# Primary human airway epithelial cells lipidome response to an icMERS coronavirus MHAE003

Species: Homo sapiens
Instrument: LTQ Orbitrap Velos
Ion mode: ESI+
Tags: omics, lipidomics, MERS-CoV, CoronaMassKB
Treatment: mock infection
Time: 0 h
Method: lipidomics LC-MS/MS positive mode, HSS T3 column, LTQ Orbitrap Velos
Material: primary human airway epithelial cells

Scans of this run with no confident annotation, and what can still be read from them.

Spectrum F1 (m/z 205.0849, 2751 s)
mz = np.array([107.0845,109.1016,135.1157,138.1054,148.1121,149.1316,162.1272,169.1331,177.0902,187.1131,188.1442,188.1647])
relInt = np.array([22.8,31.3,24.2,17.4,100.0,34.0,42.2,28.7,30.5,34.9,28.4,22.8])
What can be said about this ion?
Best ion formula, uncertain: C12H13O3+. A better scan would help confirm this.

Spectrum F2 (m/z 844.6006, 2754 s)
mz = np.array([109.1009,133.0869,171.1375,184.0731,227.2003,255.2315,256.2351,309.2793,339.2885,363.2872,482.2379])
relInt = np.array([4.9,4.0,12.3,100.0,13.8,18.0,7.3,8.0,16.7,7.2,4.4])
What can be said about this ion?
Best ion formula, uncertain: C46H87NO10P+. Estimated probability 0.51.
Peaks: 109.1009: C8H13+; 171.1375: C10H19O2+; 184.0731: C5H15NO4P+; 227.2003: C14H27O2+; 255.2315: C16H31O2+; 309.2793: C20H37O2+; 339.2885: C21H39O3+; 363.2872: C23H39O3+

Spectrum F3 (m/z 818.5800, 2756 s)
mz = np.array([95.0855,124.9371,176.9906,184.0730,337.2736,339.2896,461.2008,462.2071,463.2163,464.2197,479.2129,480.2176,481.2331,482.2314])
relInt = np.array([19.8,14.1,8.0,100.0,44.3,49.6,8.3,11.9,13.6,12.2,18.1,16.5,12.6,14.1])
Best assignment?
Low-mass fragments fit 95.0855 C7H11+. No confident formula. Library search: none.

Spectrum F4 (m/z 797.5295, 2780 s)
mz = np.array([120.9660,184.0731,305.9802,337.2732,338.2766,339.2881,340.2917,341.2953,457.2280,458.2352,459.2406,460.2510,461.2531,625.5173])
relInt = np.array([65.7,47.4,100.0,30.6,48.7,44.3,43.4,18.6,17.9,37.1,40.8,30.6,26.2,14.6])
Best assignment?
No confident formula. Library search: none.

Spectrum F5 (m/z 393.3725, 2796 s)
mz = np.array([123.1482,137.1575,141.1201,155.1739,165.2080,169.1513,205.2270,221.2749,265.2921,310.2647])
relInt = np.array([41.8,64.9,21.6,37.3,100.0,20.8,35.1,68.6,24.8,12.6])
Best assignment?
Best ion formula, uncertain: C26H49O2+. A better scan would help confirm this. Some main peaks are unassigned, so the spectrum may be mixed.

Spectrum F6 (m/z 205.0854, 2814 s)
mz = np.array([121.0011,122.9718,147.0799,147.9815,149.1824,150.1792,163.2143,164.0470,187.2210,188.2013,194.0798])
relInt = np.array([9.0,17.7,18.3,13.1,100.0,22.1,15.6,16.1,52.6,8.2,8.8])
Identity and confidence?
Best ion formula, uncertain: C12H13O3+. Some main peaks are unassigned, so the spectrum may be mixed.

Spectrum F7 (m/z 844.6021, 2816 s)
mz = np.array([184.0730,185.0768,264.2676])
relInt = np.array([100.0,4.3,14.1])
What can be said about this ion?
Likely the lipid PS 40:2 (C46H86NO10P, [M+H]+). A better scan would help confirm this. Estimated probability 0.81.
Peaks: 184.0730: C5H15NO4P+; 264.2676: C18H34N+

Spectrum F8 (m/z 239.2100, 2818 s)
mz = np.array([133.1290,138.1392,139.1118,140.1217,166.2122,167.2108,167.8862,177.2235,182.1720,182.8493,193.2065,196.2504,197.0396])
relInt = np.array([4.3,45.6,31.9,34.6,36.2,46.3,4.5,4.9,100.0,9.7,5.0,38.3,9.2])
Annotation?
Ion formula C14H27N2O+; adduct and structure open. A better scan would help confirm this. Some main peaks are unassigned, so the spectrum may be mixed.

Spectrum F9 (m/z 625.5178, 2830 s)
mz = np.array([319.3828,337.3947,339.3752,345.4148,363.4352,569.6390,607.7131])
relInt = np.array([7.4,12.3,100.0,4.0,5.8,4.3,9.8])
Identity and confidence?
Ion formula C41H69O4+; adduct and structure open. A better scan would help confirm this. Some main peaks are unassigned, so the spectrum may be mixed.

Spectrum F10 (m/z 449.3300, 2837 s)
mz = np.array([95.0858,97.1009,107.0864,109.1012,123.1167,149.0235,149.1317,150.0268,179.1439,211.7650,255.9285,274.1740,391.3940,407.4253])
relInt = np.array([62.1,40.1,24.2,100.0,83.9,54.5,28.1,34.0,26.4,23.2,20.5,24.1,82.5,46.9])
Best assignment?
Low-mass fragments fit 149.1317 C11H17+, 123.1167 C9H15+, 109.1012 C8H13+, 107.0864 C8H11+, 97.1009 C7H13+, 95.0858 C7H11+. No confident formula. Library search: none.

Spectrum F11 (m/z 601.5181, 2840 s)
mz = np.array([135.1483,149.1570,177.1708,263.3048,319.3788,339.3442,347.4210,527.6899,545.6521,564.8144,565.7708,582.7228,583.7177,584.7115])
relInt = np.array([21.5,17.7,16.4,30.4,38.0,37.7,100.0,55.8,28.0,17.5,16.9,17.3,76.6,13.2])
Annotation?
Best ion formula, uncertain: C39H69O4+.

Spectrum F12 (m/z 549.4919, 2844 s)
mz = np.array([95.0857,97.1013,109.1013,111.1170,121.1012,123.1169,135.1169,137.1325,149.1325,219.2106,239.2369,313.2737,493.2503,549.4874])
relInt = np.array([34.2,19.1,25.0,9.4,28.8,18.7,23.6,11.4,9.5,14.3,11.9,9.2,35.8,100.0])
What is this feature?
Low-mass fragments fit 149.1325 C11H17+, 137.1325 C10H17+, 135.1169 C10H15+, 123.1169 C9H15+, 121.1012 C9H13+, 111.1170 C8H15+, 109.1013 C8H13+, 97.1013 C7H13+, 95.0857 C7H11+. No confident formula. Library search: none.

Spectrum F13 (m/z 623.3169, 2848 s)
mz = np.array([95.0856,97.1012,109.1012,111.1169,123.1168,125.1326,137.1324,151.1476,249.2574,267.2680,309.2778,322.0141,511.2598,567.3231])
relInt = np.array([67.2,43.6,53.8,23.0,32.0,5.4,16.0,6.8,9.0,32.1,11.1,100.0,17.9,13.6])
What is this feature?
Low-mass fragments fit 151.1476 C11H19+, 137.1324 C10H17+, 125.1326 C9H17+, 123.1168 C9H15+, 111.1169 C8H15+, 109.1012 C8H13+, 97.1012 C7H13+, 95.0856 C7H11+. No confident formula. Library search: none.

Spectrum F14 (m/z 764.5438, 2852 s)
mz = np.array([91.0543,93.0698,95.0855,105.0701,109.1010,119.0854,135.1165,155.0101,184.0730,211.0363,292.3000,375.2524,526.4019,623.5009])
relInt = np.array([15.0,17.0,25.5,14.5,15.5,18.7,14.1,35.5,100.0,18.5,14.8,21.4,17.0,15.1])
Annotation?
Best ion formula, uncertain: C40H79NO10P+. A better scan would help confirm this. Estimated probability 0.73.
Peaks: 91.0543: C7H7+; 93.0698: C7H9+; 95.0855: C7H11+; 105.0701: C8H9+; 109.1010: C8H13+; 119.0854: C9H11+; 135.1165: C10H15+; 155.0101: C3H8O5P+; 184.0730: C5H15NO4P+; 211.0363: C6H12O6P+; 292.3000: C20H38N+; 375.2524: C23H35O4+; 526.4019: C30H57NO4P+; 623.5009: C34H72O7P+

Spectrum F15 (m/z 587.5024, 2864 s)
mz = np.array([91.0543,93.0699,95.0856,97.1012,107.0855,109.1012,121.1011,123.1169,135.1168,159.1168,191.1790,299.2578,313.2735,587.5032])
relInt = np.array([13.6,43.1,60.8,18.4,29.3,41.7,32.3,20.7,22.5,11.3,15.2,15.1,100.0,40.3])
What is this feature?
Best ion formula, uncertain: C38H67O4+.
Peaks: 91.0543: C7H7+; 93.0699: C7H9+; 95.0856: C7H11+; 97.1012: C7H13+; 107.0855: C8H11+; 109.1012: C8H13+; 121.1011: C9H13+; 123.1169: C9H15+; 135.1168: C10H15+; 159.1168: C12H15+; 191.1790: C14H23+; 299.2578: C18H35O3+; 313.2735: C19H37O3+; 587.5032: C38H67O4+ precursor

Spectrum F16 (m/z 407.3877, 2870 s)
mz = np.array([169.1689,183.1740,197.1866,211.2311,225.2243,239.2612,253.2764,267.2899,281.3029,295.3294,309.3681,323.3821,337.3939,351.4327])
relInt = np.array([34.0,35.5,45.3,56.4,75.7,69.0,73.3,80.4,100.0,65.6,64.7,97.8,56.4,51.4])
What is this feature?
Ion formula C27H51O2+; adduct and structure open. A better scan would help confirm this. Some main peaks are unassigned, so the spectrum may be mixed.

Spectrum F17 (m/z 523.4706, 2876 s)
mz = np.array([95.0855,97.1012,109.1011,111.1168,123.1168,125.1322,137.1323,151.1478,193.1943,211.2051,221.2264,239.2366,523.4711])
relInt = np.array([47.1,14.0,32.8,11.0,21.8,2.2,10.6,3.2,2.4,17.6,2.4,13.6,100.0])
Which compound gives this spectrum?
Best ion formula, uncertain: C33H63O4+.
Peaks: 95.0855: C7H11+; 97.1012: C7H13+; 109.1011: C8H13+; 111.1168: C8H15+; 123.1168: C9H15+; 125.1322: C9H17+; 137.1323: C10H17+; 151.1478: C11H19+; 193.1943: C14H25+; 211.2051: C14H27O+; 221.2264: C16H29+; 239.2366: C16H31O+; 523.4711: C33H63O4+ precursor

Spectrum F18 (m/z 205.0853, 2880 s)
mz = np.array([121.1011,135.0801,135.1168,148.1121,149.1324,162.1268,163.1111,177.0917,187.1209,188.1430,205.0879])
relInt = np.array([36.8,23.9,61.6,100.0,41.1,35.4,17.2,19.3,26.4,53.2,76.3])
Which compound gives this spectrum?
Best ion formula, uncertain: C12H13O3+. This spectrum alone may not be enough to confirm it.

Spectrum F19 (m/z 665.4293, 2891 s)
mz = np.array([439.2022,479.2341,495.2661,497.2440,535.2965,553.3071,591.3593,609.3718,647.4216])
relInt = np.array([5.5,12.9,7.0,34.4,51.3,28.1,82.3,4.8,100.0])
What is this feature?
Precursor loses H2O to 647.4216. Candidate ion formulas, none certain: C43H57N2O4+ (score 0.28, explains 87%). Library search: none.

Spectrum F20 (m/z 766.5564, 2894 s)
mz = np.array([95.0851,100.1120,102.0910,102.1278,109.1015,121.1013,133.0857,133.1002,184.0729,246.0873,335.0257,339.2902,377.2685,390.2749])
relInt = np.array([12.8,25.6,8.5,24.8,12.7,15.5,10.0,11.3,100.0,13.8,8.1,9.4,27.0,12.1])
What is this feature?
Best ion formula, uncertain: C40H81NO10P+. Estimated probability 0.59.
Peaks: 95.0851: C7H11+; 109.1015: C8H13+; 121.1013: C9H13+; 133.1002: C10H13+; 184.0729: C5H15NO4P+; 339.2902: C21H39O3+; 377.2685: C23H37O4+; 390.2749: C20H41NO4P+

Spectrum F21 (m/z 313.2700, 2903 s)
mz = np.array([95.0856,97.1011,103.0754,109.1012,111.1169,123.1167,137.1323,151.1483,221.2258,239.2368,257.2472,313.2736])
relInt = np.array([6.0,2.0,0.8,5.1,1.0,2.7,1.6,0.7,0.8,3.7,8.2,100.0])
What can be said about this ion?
Low-mass fragments fit 111.1169 C8H15+, 109.1012 C8H13+, 97.1011 C7H13+, 95.0856 C7H11+. No confident formula. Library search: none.

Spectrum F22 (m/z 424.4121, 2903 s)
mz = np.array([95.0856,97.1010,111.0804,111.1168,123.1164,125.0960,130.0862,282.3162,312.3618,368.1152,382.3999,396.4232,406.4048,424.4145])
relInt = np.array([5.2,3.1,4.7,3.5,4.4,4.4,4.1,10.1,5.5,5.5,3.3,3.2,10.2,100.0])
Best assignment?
Best ion formula, uncertain: C27H54NO2+. A better scan would help confirm this. Estimated probability 0.72.
Peaks: 95.0856: C7H11+; 97.1010: C7H13+; 111.0804: C7H11O+; 111.1168: C8H15+; 123.1164: C9H15+; 125.0960: C8H13O+; 130.0862: C6H12NO2+; 282.3162: C19H40N+; 312.3618: C21H46N+; 406.4048: C27H52NO+ loss of H2O; 424.4145: C27H54NO2+ precursor

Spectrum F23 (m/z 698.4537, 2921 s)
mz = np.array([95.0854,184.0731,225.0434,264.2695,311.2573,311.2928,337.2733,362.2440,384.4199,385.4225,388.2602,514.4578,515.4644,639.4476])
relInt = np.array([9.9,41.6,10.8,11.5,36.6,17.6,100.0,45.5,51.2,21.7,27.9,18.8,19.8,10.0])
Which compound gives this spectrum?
Low-mass fragments fit 95.0854 C7H11+. No confident formula. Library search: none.

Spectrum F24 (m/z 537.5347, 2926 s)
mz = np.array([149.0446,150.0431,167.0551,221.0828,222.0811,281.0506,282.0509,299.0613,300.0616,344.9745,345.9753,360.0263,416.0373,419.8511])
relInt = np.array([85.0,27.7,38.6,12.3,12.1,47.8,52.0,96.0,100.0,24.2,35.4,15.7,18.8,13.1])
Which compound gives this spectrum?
No confident formula. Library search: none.

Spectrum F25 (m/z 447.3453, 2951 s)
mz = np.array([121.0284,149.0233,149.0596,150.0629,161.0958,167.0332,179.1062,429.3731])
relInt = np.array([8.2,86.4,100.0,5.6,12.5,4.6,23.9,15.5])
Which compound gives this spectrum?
Best ion formula, uncertain: C28H47O4+. Estimated probability 0.84.
Peaks: 121.0284: C7H5O2+; 149.0233: C8H5O3+; 149.0596: C9H9O2+; 161.0958: C11H13O+; 167.0332: C8H7O4+; 179.1062: C11H15O2+

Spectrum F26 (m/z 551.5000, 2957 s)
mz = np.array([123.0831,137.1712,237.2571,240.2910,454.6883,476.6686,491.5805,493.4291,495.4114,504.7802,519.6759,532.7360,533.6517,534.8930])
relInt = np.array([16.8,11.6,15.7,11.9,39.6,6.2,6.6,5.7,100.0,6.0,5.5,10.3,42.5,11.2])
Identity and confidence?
Best ion formula, uncertain: C35H67O4+. A better scan would help confirm this.

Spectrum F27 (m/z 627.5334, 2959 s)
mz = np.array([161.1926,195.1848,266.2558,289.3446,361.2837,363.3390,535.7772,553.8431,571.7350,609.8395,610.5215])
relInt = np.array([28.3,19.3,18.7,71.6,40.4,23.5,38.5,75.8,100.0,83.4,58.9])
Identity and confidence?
Ion formula C41H71O4+; adduct and structure open. A better scan would help confirm this.

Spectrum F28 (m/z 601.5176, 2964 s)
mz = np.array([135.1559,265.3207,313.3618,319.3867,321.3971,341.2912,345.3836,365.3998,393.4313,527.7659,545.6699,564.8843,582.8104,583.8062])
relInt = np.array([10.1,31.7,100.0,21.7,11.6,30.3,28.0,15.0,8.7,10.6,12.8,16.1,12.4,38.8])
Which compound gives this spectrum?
Best ion formula, uncertain: C39H69O4+. A better scan would help confirm this. Some main peaks are unassigned, so the spectrum may be mixed.

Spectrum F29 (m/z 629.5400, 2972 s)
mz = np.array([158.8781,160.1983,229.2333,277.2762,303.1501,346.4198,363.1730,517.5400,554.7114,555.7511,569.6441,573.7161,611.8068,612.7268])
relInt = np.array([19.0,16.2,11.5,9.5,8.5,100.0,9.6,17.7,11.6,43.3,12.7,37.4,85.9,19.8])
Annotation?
Reads as inorganic or metal-containing ion. Estimated probability 0.65.
